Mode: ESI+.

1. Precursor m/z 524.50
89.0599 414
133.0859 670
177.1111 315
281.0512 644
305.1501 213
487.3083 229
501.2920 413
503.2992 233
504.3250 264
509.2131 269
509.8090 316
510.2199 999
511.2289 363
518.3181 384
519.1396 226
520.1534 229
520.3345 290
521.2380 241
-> Reads as siloxane background ion. A better scan would help confirm this. Retention time: 9.1 min.

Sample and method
Source: Homo sapiens
Acquired on: TripleTOF 5600+
Material: serum
Method: SWATH positive mode
Clinical group: NASH with hepatocellular carcinoma
Dataset: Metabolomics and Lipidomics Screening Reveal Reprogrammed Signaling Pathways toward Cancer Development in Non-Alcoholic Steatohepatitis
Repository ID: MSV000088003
